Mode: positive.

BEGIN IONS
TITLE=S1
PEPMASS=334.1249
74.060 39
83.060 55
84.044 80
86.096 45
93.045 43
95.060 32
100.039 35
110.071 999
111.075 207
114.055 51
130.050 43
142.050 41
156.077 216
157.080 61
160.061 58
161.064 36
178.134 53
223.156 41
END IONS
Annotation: Ion C12H20N3O8+, likely [M+H]+ of C12H19N3O8; structure open. Likely class: Carboxylic acids and derivatives. Eluted at 1.1 min.
Peak formulas, by exact mass: m/z 83.060 C4H7N2+; m/z 84.044 C4H6NO+; m/z 86.096 C5H12N+; m/z 93.045 C5H5N2+; m/z 110.071 C5H8N3+; m/z 114.055 C5H8NO2+; m/z 130.050 C5H8NO3+; m/z 142.050 C6H8NO3+; m/z 156.077 C6H10N3O2+; m/z 160.061 C6H10NO4+; m/z 178.134 C10H16N3+

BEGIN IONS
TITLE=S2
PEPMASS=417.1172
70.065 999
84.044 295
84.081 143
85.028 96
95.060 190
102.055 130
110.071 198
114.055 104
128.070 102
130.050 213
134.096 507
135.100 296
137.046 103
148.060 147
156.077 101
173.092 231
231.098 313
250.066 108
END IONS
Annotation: Tentative formulas, best first: C15H22N4O8P+ 0.13. Small ions: 173.092 C7H13N2O3+, 156.077 C6H10N3O2+, 148.060 C5H10NO4+, 137.046 C5H5N4O+, 134.096 C9H12N+, 130.050 C5H8NO3+, 128.070 C6H10NO2+, 114.055 C5H8NO2+, 110.071 C5H8N3+, 102.055 C4H8NO2+, 95.060 C5H7N2+, 85.028 C4H5O2+, 84.081 C5H10N+, 84.044 C4H6NO+, 70.065 C4H8N+. Eluted at 1.1 min.

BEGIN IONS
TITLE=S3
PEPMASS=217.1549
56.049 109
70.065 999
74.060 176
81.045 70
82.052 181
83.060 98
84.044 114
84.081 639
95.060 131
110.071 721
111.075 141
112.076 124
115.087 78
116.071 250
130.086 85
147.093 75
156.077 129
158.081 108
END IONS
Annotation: Tentative composition C10H21N2O3+. Eluted at 1.1 min.
Peak formulas, by exact mass: m/z 56.049 C3H6N+; m/z 70.065 C4H8N+; m/z 74.060 C3H8NO+; m/z 81.045 C4H5N2+; m/z 83.060 C4H7N2+; m/z 84.044 C4H6NO+; m/z 84.081 C5H10N+; m/z 95.060 C5H7N2+; m/z 115.087 C5H11N2O+; m/z 116.071 C5H10NO2+; m/z 130.086 C6H12NO2+ loss of C4H9NO; m/z 158.081 C7H12NO3+ loss of C3H9N

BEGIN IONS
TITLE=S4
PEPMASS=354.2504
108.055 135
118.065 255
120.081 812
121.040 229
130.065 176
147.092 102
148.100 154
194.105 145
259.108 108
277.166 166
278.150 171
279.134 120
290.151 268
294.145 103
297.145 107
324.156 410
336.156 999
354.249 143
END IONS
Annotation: Small ions: 147.092 C9H11N2+, 130.065 C9H8N+, 120.081 C8H10N+, 118.065 C8H8N+, 108.055 C5H6N3+. Eluted at 1.2 min.

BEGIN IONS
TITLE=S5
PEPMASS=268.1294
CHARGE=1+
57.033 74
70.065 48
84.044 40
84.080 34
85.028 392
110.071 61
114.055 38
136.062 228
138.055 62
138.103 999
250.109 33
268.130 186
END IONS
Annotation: Tentative composition C12H18N3O4+. Eluted at 1.2 min.
Peak formulas, by exact mass: m/z 57.033 C3H5O+; m/z 70.065 C4H8N+; m/z 85.028 C4H5O2+; m/z 110.071 C5H8N3+; m/z 138.055 C7H8NO2+; m/z 138.103 C7H12N3+; m/z 268.130 C12H18N3O4+ (precursor)

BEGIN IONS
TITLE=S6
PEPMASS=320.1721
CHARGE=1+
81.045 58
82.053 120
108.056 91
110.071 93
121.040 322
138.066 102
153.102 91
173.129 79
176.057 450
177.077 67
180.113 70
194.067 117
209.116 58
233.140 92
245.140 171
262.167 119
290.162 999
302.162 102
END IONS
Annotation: Ion C15H22N5O3+, likely [M+H]+ of C15H21N5O3; structure open. Eluted at 1.2 min.
Peak formulas, by exact mass: m/z 81.045 C4H5N2+; m/z 108.056 C5H6N3+; m/z 110.071 C5H8N3+; m/z 121.040 C6H5N2O+; m/z 138.066 C6H8N3O+; m/z 153.102 C8H13N2O+; m/z 173.129 C8H17N2O2+; m/z 176.057 C7H6N5O+; m/z 177.077 C8H9N4O+; m/z 180.113 C9H14N3O+; m/z 194.067 C7H8N5O2+; m/z 209.116 C12H17O3+; m/z 233.140 C12H17N4O+ loss of C3H5NO2; m/z 245.140 C13H17N4O+ loss of C2H5NO2; m/z 262.167 C13H20N5O+ loss of C2H2O2; m/z 290.162 C14H20N5O2+ loss of CH2O; m/z 302.162 C15H20N5O2+ loss of H2O

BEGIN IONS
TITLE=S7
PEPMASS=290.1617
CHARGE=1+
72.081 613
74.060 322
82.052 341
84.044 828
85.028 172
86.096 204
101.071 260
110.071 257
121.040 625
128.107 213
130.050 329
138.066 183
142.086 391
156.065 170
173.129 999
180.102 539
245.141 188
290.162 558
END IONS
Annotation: Tentative formulas, best first: C14H20N5O2+ 0.09. Neutral losses: CH3NO to 245.141. Small ions: 173.129 C8H17N2O2+, 142.086 C7H12NO2+, 138.066 C6H8N3O+, 130.050 C5H8NO3+, 128.107 C7H14NO+, 110.071 C5H8N3+, 101.071 C4H9N2O+, 86.096 C5H12N+, 85.028 C4H5O2+, 84.044 C4H6NO+, 74.060 C3H8NO+, 72.081 C4H10N+. Eluted at 1.2 min.

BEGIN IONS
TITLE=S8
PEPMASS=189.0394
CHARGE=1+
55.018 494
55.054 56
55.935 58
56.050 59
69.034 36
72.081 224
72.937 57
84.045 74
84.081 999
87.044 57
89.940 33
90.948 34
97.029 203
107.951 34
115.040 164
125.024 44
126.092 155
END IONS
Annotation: Neutral losses: C2H2O3 to 115.040. Small ions: 97.029 C5H5O2+, 87.044 C4H7O2+, 84.045 C4H6NO+, 55.054 C4H7+, 55.018 C3H3O+. Eluted at 1.2 min.

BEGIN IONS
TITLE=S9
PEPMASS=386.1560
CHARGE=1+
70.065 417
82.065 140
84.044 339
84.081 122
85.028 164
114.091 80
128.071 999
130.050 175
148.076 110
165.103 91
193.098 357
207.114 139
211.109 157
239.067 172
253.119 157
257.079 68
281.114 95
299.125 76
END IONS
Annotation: Tentative composition C16H24N3O8+. Eluted at 1.3 min.
Peak formulas, by exact mass: m/z 70.065 C4H8N+; m/z 82.065 C5H8N+; m/z 84.044 C4H6NO+; m/z 84.081 C5H10N+; m/z 85.028 C4H5O2+; m/z 114.091 C6H12NO+; m/z 128.071 C6H10NO2+; m/z 130.050 C5H8NO3+; m/z 148.076 C9H10NO+; m/z 165.103 C9H13N2O+; m/z 193.098 C10H13N2O2+; m/z 211.109 C13H13N3+•; m/z 253.119 C12H17N2O4+; m/z 299.125 C13H19N2O6+ loss of C3H5NO2

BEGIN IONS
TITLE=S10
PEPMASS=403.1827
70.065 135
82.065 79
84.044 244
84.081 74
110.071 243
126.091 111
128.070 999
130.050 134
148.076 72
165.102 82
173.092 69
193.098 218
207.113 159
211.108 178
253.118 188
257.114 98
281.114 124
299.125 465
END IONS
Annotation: Ion C16H27N4O8+, likely [M+H]+ of C16H26N4O8; structure open. Likely class: Carboxylic acids and derivatives. Eluted at 1.3 min.
Peak formulas, by exact mass: m/z 70.065 C4H8N+; m/z 82.065 C5H8N+; m/z 84.044 C4H6NO+; m/z 84.081 C5H10N+; m/z 110.071 C5H8N3+; m/z 126.091 C7H12NO+; m/z 128.070 C6H10NO2+; m/z 130.050 C5H8NO3+; m/z 148.076 C9H10NO+; m/z 165.102 C9H13N2O+; m/z 173.092 C7H13N2O3+; m/z 193.098 C10H13N2O2+; m/z 207.113 C11H15N2O2+; m/z 211.108 C10H15N2O3+; m/z 253.118 C12H17N2O4+; m/z 257.114 C11H17N2O5+; m/z 281.114 C13H17N2O5+

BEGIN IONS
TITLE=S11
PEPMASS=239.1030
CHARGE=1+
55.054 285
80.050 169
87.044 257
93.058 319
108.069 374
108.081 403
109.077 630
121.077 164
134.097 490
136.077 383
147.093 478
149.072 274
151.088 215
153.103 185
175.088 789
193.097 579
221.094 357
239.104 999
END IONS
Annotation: Neutral losses: CH2O2 to 193.097, C3H2O3 to 153.103. Small ions: 87.044 C4H7O2+, 80.050 C5H6N+, 55.054 C4H7+. Eluted at 1.4 min.

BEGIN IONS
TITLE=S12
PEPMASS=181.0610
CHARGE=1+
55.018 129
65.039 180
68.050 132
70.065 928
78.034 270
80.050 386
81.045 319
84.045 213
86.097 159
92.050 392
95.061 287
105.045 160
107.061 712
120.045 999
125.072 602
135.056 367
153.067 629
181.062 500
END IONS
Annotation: Neutral losses: CO to 153.067, CH2O2 to 135.056, C2H2O3 to 107.061, C3H2O3 to 95.061. Small ions: 105.045 C6H5N2+, 95.061 C5H7N2+, 92.050 C6H6N+, 84.045 C4H6NO+, 81.045 C4H5N2+, 80.050 C5H6N+, 78.034 C5H4N+, 70.065 C4H8N+, 68.050 C4H6N+, 65.039 C5H5+, 55.018 C3H3O+. Eluted at 1.4 min.

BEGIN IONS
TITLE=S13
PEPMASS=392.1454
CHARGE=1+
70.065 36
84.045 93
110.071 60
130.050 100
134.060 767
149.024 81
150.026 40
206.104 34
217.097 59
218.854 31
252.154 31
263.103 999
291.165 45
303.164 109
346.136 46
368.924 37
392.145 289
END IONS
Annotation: Neutral losses: C5H7NO3 to 263.103. Small ions: 130.050 C5H8NO3+, 110.071 C5H8N3+, 84.045 C4H6NO+. Eluted at 1.4 min.

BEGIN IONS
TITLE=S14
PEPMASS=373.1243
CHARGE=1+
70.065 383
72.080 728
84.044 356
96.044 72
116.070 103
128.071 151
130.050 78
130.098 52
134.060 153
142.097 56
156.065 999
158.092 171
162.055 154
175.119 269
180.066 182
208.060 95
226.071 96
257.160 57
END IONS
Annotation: Ion C15H21N2O9+, likely [M+H]+ of C15H20N2O9; structure open. Eluted at 1.4 min.
Peak formulas, by exact mass: m/z 70.065 C4H8N+; m/z 72.080 C4H10N+; m/z 84.044 C4H6NO+; m/z 96.044 C5H6NO+; m/z 116.070 C5H10NO2+; m/z 128.071 C6H10NO2+; m/z 130.050 C5H8NO3+; m/z 134.060 C8H8NO+; m/z 156.065 C7H10NO3+; m/z 162.055 C9H8NO2+; m/z 180.066 C9H10NO3+; m/z 208.060 C10H10NO4+; m/z 226.071 C10H12NO5+

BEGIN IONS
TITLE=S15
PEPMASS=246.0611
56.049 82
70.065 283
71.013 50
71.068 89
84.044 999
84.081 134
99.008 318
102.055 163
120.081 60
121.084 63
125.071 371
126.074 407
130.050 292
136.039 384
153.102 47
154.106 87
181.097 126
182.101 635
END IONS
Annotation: Ion C9H12NO7+, likely [M+H]+ of C9H11NO7; structure open. Likely class: Carboxylic acids and derivatives. Eluted at 1.4 min.
Peak formulas, by exact mass: m/z 56.049 C3H6N+; m/z 70.065 C4H8N+; m/z 71.013 C3H3O2+; m/z 84.044 C4H6NO+; m/z 84.081 C5H10N+; m/z 99.008 C4H3O3+; m/z 102.055 C4H8NO2+; m/z 130.050 C5H8NO3+; m/z 136.039 C7H6NO2+
Chance of each structure for C9H11NO7 [M+H]+: 0.35 2-[[(Z)-3-carboxyprop-2-enoyl]amino]pentanedioic acid, O=C(O)C=CC(=O)NC(CCC(=O)O)C(=O)O; 0.12 NC(CCC(=O)OC(=O)C=CC(=O)O)C(=O)O; 0.04 NC(CCC(=O)O)C(=O)OC(=O)C=CC(=O)O; 0.49 not listed

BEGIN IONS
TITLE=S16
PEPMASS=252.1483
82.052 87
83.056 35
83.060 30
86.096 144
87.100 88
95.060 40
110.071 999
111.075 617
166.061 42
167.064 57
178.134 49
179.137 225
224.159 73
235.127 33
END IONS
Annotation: Small ions: 110.071 C5H8N3+, 86.096 C5H12N+. Eluted at 1.5 min.

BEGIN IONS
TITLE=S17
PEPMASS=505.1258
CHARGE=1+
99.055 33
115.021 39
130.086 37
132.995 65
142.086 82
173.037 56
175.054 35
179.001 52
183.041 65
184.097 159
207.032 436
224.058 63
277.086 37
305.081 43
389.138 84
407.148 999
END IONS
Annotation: Neutral losses: H3PO4 to 407.148. Small ions: 142.086 C7H12NO2+. Eluted at 1.5 min.

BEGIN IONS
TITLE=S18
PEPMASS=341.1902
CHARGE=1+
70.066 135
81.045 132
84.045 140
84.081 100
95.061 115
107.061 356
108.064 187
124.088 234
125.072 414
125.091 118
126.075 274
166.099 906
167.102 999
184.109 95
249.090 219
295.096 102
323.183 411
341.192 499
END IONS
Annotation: Small ions: 95.061 C5H7N2+, 84.081 C5H10N+, 84.045 C4H6NO+, 81.045 C4H5N2+, 70.066 C4H8N+. Eluted at 1.6 min.

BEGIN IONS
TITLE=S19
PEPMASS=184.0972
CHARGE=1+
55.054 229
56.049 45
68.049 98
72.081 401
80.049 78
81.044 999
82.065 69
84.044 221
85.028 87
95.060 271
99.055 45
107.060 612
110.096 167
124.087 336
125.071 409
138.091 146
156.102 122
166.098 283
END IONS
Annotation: Composition C9H14NO3+; not identified further. A better scan would help confirm this. Much of the strong signal is not assigned to this ion. Eluted at 1.7 min.

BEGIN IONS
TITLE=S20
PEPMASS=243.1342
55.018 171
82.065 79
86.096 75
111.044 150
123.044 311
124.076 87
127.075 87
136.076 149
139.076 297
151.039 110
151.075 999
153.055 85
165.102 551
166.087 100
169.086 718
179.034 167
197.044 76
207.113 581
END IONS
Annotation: Tentative composition C11H19N2O4+. Eluted at 1.7 min.
Peak formulas, by exact mass: m/z 55.018 C3H3O+; m/z 82.065 C5H8N+; m/z 86.096 C5H12N+; m/z 111.044 C6H7O2+; m/z 123.044 C7H7O2+; m/z 124.076 C7H10NO+; m/z 127.075 C7H11O2+; m/z 136.076 C8H10NO+; m/z 139.076 C8H11O2+; m/z 151.039 C8H7O3+ loss of C3H12N2O; m/z 151.075 C9H11O2+ loss of C2H8N2O2; m/z 153.055 C8H9O3+ loss of C3H10N2O; m/z 165.102 C9H13N2O+ loss of C2H6O3; m/z 166.087 C9H12NO2+ loss of C2H7NO2; m/z 169.086 C9H13O3+ loss of C2H6N2O; m/z 207.113 C11H15N2O2+ loss of 2 H2O

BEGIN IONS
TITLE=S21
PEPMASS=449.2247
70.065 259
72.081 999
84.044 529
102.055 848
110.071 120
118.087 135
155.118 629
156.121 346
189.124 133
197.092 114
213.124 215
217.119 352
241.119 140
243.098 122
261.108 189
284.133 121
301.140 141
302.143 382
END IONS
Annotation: Tentative formulas, best first: C18H33N4O9+ 0.26. Small ions: 155.118 C8H15N2O+, 118.087 C5H12NO2+, 110.071 C5H8N3+, 102.055 C4H8NO2+, 84.044 C4H6NO+, 72.081 C4H10N+, 70.065 C4H8N+. Eluted at 1.8 min.

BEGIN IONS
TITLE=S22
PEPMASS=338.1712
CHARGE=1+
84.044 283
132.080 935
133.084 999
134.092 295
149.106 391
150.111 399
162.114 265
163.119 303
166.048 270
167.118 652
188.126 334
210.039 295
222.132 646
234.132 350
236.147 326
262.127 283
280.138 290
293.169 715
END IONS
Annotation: Tentative composition C16H24N3O5+. A better scan would help confirm this. Eluted at 1.8 min.

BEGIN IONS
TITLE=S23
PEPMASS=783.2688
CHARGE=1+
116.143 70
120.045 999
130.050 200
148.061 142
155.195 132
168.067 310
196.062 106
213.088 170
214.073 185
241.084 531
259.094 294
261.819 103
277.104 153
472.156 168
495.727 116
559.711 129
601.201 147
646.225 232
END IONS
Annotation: Ion C32H43N6O17+, likely [M+H]+ of C32H42N6O17; structure open. Eluted at 1.8 min.
Peak formulas, by exact mass: m/z 116.143 C7H18N+; m/z 120.045 C7H6NO+; m/z 130.050 C5H8NO3+; m/z 148.061 C6H6N5+; m/z 196.062 C10H6N5+; m/z 213.088 C10H9N6+; m/z 214.073 C10H8N5O+; m/z 241.084 C13H11N3O2+•; m/z 259.094 C11H11N6O2+; m/z 277.104 C11H13N6O3+; m/z 472.156 C19H26N3O11+; m/z 646.225 C30H36N3O13+
Chance of each structure for C32H42N6O17 [M+H]+: 0.21 Nc1ccc(C(=O)NC(CCC(=O)NC(CCC(=O)NC(CCC(=O)NC(CCC(=O)NC(CCC(=O)O)C(=O)O)C(=O)O)C(=O)O)C(=O)O)C(=O)O)cc1 (in silico); 0.79 not listed

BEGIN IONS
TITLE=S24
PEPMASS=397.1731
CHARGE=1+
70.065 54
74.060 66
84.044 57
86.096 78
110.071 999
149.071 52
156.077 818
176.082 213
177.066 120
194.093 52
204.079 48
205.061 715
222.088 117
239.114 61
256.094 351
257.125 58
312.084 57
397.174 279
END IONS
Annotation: Small ions: 156.077 C6H10N3O2+, 110.071 C5H8N3+, 86.096 C5H12N+, 84.044 C4H6NO+, 74.060 C3H8NO+, 70.065 C4H8N+. Eluted at 1.8 min.

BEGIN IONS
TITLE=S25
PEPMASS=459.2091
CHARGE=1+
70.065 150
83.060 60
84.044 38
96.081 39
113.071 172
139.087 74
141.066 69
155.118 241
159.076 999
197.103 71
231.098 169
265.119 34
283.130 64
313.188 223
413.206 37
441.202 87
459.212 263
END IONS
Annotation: Small ions: 159.076 C6H11N2O3+, 155.118 C8H15N2O+, 141.066 C6H9N2O2+, 139.087 C7H11N2O+, 113.071 C5H9N2O+, 83.060 C4H7N2+, 70.065 C4H8N+. Eluted at 1.8 min.

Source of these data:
Source: Amycolatopsis japonicum
MS platform: Orbitrap ID-X
Preparation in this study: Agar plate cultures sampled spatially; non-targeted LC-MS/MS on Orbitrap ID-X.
Sample metadata: setting: agar plate
Study: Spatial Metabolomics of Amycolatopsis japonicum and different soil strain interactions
